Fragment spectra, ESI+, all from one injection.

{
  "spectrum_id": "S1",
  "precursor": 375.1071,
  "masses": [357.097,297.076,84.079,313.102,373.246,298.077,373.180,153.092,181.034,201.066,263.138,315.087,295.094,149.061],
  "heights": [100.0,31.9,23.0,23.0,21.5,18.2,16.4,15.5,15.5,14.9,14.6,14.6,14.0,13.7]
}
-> Ion formula C19H19O8+; adduct and structure open. RT 3.0 min.

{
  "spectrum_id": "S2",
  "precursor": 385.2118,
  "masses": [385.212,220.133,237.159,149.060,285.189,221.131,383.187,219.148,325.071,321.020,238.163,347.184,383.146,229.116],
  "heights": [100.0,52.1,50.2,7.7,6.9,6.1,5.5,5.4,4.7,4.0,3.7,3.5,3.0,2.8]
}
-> Ion formula C22H29N2O4+; adduct and structure open. A better scan would help confirm this. RT 3.0 min.
Fragment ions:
- m/z 149.060 C9H9O2+
- m/z 219.148 C13H19N2O+
- m/z 220.133 C13H18NO2+
- m/z 221.131 C17H17+
- m/z 237.159 C13H21N2O2+
- m/z 385.212 precursor

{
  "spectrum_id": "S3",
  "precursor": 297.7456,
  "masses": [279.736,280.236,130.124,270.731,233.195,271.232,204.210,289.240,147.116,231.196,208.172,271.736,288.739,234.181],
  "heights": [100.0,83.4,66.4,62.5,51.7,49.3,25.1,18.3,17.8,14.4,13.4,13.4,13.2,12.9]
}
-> No confident match or formula. RT 3.0 min.

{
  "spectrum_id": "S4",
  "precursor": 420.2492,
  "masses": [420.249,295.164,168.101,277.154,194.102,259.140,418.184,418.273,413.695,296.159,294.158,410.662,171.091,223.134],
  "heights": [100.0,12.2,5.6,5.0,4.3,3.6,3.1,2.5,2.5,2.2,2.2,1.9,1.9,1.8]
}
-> Fragments with one fitting formula: 171.091 C11H11N2+. RT 2.9 min.

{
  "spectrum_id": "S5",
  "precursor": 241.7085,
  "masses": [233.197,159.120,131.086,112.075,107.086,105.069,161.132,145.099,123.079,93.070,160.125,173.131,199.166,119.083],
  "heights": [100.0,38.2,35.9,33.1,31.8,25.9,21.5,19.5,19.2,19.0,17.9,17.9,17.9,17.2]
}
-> Unassigned. RT 3.0 min.

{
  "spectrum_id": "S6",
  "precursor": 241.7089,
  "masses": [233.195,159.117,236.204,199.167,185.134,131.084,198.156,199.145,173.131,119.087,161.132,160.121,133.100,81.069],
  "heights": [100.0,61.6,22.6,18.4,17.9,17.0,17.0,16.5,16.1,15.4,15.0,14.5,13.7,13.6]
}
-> No annotation. RT 3.0 min.

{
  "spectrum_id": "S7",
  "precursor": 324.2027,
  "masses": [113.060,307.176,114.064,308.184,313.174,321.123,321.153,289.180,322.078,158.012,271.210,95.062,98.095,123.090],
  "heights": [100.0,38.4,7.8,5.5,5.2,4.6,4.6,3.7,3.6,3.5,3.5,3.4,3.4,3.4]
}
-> Best ion formula, uncertain: C15H26N5O3+. RT 2.9 min.
Fragment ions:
- m/z 113.060 C6H9O2+
- m/z 307.176 C15H23N4O3+ (loss of NH3)

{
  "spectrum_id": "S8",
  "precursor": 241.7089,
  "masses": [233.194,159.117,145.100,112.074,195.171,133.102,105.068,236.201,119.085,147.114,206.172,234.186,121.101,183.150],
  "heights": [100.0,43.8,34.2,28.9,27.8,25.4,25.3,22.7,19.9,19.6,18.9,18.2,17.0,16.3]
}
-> No confident match or formula. RT 3.0 min.

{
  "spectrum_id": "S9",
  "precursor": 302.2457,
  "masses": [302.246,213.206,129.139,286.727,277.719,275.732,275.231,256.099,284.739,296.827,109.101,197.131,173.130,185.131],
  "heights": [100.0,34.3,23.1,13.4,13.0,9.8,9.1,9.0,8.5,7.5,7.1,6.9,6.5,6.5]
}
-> Fragments with one fitting formula: 129.139 C7H17N2+, 109.101 C8H13+. RT 3.1 min.

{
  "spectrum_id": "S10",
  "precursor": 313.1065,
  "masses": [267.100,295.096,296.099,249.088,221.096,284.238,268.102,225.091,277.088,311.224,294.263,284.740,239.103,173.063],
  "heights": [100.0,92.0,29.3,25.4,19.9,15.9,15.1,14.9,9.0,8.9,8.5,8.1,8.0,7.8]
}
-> Ion C18H17O5+, likely [M+H]+ of C18H16O5; structure open. A better scan would help confirm this. RT 3.0 min.
Fragment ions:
- m/z 221.096 C16H13O+ (loss of C2H4O4)
- m/z 225.091 C15H13O2+ (loss of C3H4O3)
- m/z 267.100 C17H15O3+ (loss of CH2O2)
- m/z 295.096 C18H15O4+ (loss of H2O)

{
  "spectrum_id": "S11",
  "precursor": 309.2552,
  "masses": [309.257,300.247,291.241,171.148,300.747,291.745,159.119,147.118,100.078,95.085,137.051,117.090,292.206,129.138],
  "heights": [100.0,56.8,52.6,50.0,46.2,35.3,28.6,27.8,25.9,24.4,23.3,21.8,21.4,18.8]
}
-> Fragments with one fitting formula: 95.085 C7H11+. RT 3.1 min.

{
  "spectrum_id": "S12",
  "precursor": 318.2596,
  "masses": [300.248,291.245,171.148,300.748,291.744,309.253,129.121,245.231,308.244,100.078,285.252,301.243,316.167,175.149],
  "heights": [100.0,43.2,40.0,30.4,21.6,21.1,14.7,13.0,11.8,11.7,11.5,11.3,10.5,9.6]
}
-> Mass differences fit H2O to 300.248. RT 3.1 min.

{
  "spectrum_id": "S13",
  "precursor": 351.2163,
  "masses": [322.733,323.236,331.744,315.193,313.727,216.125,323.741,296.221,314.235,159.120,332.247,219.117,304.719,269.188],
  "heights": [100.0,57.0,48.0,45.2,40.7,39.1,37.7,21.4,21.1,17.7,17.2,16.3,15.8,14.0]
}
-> Ion C20H31O5+, likely [M+H]+ of C20H30O5; structure open. Some main peaks are unassigned, so the spectrum may be mixed. RT 3.0 min.

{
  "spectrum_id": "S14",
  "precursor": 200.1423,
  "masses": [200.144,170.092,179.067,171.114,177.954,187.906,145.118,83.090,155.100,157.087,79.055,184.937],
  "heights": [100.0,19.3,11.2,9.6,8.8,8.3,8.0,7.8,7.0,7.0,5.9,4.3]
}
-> Best ion formula, uncertain: C14H18N+. A better scan would help confirm this. RT 2.9 min.

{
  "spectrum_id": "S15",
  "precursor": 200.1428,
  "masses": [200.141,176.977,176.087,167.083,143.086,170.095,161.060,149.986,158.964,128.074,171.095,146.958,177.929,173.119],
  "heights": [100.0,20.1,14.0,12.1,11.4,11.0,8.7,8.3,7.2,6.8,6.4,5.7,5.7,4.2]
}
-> Best ion formula, uncertain: C14H18N+. A better scan would help confirm this. RT 2.9 min.

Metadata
Sample origin: Mus musculus
MS platform: Bruker impact HD (Q-TOF)
Sample metadata: time: embryonic day 17.5; material: feces
Title: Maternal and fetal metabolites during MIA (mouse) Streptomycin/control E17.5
